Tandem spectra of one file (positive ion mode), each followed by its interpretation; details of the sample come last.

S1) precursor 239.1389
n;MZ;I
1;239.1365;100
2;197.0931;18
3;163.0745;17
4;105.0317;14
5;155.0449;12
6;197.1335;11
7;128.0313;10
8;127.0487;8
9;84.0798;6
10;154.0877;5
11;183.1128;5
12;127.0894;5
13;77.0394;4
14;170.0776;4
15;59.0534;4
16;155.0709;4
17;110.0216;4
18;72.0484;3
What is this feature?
Losses from the precursor: C3H6 to 197.0931. Small ions: 155.0709 C8H11O3+, 155.0449 C6H7N2O3+, 77.0394 C6H5+. No confident formula. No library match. Retention time: 3.6 min.

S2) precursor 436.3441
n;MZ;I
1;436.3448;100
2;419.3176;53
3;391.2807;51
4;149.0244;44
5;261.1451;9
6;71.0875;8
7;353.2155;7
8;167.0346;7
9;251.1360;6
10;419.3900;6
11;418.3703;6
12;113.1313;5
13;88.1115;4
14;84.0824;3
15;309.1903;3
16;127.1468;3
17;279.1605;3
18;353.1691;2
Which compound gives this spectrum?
Losses from the precursor: NH3 to 419.3176. Small ions: 88.1115 C5H14N+. No confident formula. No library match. Retention time: 5.4 min.

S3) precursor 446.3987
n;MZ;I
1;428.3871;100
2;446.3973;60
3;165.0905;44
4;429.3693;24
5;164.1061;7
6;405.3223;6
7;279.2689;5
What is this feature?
Losses from the precursor: H2O to 428.3871. Candidate ion formulas, none certain: C29H52NO2+ (58% of fragment height). The first would be C29H51NO2 as [M+H]+. Under C29H52NO2+: fragment formulas: 428.3871 C29H50NO+, 279.2689 C19H35O+, 165.0905 C10H13O2+, 164.1061 C10H14NO+. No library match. Retention time: 5.4 min.

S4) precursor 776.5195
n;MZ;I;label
1;776.5186;100;precursor
2;593.4561;16;
3;717.4459;15;C39H67NaO8P+ (loss of C3H9N)
4;617.1823;5;
5;616.1716;2;
6;146.9825;1;C2H5NaO4P+
7;184.0733;1;
8;591.3448;1;C31H53NaO7P+
9;571.4553;1;
10;717.5073;1;
11;689.5603;1;
12;577.5043;1;
13;571.4878;1;
14;774.0220;1;
Identity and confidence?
Probably PC 34:4, C42H76NO8P, as [M+Na]+. Confidence 0.89. Retention time: 5.8 min.

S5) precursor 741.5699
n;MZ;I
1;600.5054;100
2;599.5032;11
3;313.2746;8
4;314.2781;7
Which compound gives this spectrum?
Tentative composition C40H81N2NaO6P+. What was isolated is the M+2 isotope of that ion. Retention time: 6.4 min.

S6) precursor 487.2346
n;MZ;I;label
1;417.1582;100;C19H31O6P2+ (loss of C5H10)
2;487.2367;39;precursor
3;147.0207;11;C5H8O3P+
4;361.0958;9;C15H23O6P2+
5;165.0281;5;
6;210.9921;4;C5H9O5P2+
7;229.0004;4;
8;147.1160;3;
What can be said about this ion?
Likely formula C24H40O6P2 ([M+H]+, ion C24H41O6P2+). Confidence 0.78. Retention time: 5.1 min.
Possible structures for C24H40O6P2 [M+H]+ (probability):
CC(C)(C)COP1OCC2(CO1)COP(Oc1ccc(C(C)(C)C)cc1C(C)(C)C)OC2 (in silico) 0.20
other 0.80

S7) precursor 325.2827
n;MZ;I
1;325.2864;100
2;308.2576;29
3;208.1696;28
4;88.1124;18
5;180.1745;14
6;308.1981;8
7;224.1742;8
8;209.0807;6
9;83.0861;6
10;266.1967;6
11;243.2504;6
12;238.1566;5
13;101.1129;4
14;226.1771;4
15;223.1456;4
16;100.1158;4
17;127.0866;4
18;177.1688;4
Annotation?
Losses from the precursor: NH3 to 308.2576. Small ions: 88.1124 C5H14N+, 83.0861 C6H11+. No confident formula. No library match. Retention time: 3.7 min.

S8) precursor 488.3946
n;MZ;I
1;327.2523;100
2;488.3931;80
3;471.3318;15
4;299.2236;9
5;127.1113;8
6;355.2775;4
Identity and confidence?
Candidate ion formulas, none certain: C27H54NO6+ (44% of fragment height). Under C27H54NO6+: fragments: 327.2523 C19H35O4+, 127.1113 C8H15O+. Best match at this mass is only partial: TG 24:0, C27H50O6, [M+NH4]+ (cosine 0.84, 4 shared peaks). Retention time: 5.2 min.

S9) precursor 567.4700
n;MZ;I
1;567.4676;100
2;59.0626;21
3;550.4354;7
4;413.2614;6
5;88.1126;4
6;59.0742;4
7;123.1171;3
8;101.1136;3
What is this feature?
Small ions: 123.1171 C9H15+, 88.1126 C5H14N+. No confident formula. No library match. Retention time: 5.7 min.

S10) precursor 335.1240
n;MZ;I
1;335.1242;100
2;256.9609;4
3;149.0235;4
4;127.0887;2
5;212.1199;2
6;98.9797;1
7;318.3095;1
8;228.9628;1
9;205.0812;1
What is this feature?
Composition C19H20NaO4+; not identified further. Another ion of the same compound would help confirm this. Retention time: 3.4 min.

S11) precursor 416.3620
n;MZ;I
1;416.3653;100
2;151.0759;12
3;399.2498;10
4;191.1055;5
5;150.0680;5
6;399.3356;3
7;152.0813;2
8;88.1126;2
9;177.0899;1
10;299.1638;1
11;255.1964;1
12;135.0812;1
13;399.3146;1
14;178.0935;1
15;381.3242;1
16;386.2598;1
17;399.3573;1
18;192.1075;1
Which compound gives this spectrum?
Losses from the precursor: NH3 to 399.3356. Small ions: 151.0759 C9H11O2+, 135.0812 C9H11O+, 88.1126 C5H14N+. No confident formula. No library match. Retention time: 6.2 min.

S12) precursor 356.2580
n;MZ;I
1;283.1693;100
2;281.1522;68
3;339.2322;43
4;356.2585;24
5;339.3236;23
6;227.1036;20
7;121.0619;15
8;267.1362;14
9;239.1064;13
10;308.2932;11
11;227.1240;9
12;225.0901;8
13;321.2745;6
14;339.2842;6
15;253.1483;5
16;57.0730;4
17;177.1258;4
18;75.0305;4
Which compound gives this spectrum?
Composition C23H34NO2+; not identified further. Retention time: 3.3 min.

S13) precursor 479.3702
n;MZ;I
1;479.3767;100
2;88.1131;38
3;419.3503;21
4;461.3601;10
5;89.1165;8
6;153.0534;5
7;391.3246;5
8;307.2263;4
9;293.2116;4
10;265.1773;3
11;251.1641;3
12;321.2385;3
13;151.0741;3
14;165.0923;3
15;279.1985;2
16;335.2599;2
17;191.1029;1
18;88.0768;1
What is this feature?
Losses from the precursor: H2O to 461.3601, C2H4O2 to 419.3503. No confident formula. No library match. Retention time: 4.1 min.

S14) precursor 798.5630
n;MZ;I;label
1;798.5608;100;precursor
2;184.0732;15;C5H15NO4P+
3;613.5167;15;C40H69O4+
4;391.2849;14;C24H39O4+
5;149.0233;2;C8H5O3+
6;327.2829;2;
7;713.5625;1;
8;615.4772;1;
9;739.4991;1;
10;408.3203;1;
11;279.1537;1;
12;261.1516;1;
13;780.5871;1;
Best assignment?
Tentatively the lipid PC 36:4;O (C44H80NO9P, [M+H]+). Confidence 0.70. Retention time: 5.6 min.

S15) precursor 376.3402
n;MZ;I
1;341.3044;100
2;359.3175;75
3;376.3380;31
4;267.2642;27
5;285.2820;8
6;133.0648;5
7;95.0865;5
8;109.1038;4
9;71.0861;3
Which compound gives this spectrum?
Losses from the precursor: H2O + NH3 to 341.3044. Candidate ion formulas, none certain: C21H46NO4+ (56% of fragment height). The first would be C21H42O4 as [M+NH4]+. Under C21H46NO4+: fragment formulas: 359.3175 C21H43O4+, 341.3044 C21H41O3+. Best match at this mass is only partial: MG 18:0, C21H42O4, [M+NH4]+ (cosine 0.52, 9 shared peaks). Retention time: 3.7 min.

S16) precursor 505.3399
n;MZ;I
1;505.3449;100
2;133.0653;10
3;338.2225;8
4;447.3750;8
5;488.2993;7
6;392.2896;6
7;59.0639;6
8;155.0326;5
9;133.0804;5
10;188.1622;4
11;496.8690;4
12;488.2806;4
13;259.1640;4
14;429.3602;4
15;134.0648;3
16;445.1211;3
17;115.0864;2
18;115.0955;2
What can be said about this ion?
Small ions: 115.0864 C5H11N2O+. No confident formula. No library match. Retention time: 3.8 min.

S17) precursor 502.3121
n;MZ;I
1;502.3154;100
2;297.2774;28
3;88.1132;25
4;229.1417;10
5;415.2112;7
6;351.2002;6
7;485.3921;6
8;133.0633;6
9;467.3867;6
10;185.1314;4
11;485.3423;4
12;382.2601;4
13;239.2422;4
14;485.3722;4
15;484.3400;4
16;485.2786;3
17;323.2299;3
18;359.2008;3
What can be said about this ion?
No confident formula. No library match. Retention time: 3.3 min.

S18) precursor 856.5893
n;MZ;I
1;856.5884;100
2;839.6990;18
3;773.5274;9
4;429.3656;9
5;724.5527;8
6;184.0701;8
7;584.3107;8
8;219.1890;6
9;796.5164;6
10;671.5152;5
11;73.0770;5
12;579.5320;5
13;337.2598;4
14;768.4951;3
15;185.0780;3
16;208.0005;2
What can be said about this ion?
Tentative composition C43H87NO13P+. Retention time: 5.5 min.

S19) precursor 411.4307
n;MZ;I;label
1;109.1015;100;C8H13+
2;74.0980;47;
3;393.3676;42;
4;127.1117;29;C8H15O+
5;411.4335;22;precursor
6;267.2585;10;
7;67.0549;8;C5H7+
8;267.2723;6;
9;351.2470;5;
10;57.0729;5;
11;155.1422;5;C10H19O+
12;81.0739;5;
13;88.1127;4;C5H14N+
14;67.0615;4;
15;393.2918;4;
16;85.1017;4;
What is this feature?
Tentative composition C26H55N2O+. Confidence 0.75. Retention time: 4.5 min.

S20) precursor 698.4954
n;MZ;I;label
1;681.4738;100;C42H65O7+ (loss of NH3)
2;698.4999;50;precursor
3;119.0860;18;C9H11+
4;547.4005;4;C33H55O6+
What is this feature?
Tentative composition C42H68NO7+. Confidence 0.58. Retention time: 6.1 min.
Possible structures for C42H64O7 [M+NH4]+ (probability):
CCCCCCCCCCCCCCCCCC(=O)OCC(O)C1OC(c2ccc(C)c(C)c2)OC2COC(c3ccc(C)c(C)c3)OC21 0.14
other 0.86

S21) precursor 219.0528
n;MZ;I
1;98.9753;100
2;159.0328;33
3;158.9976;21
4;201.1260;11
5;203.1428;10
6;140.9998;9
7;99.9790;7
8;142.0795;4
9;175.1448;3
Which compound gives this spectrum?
Likely metal adduct ion. Confidence 0.60. Retention time: 5.1 min.

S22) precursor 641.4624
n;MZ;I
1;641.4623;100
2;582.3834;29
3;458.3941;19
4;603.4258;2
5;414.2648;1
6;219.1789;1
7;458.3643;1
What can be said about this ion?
Composition C33H67N2NaO6P+; not identified further. Another ion of the same compound would help confirm this. Retention time: 3.6 min.

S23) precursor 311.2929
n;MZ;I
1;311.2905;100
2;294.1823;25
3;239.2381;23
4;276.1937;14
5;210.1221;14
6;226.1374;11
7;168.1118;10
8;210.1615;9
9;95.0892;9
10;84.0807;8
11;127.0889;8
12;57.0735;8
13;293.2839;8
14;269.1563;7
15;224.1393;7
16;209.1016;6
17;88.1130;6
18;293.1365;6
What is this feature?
Small ions: 84.0807 C5H10N+. No confident formula. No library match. Retention time: 3.9 min.

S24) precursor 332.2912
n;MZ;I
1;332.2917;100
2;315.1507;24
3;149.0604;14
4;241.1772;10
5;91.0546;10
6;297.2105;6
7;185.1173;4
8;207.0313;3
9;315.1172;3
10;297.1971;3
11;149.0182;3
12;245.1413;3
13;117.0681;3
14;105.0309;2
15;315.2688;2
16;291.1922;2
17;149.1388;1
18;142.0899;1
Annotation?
Tentative composition C20H39NNaO+. Another ion of the same compound would help confirm this. Retention time: 3.6 min.

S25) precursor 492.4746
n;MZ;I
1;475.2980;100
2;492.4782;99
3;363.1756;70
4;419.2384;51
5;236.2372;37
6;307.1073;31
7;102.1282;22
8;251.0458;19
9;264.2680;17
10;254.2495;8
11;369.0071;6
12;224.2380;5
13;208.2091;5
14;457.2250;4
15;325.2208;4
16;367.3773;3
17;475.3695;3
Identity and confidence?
Tentative composition C32H62NO2+. A better scan would help confirm this. Retention time: 6.2 min.

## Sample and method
Species: Homo sapiens
Sample metadata: method: positive mode; clinical group: control (non-SIDS death); material: postmortem serum
Data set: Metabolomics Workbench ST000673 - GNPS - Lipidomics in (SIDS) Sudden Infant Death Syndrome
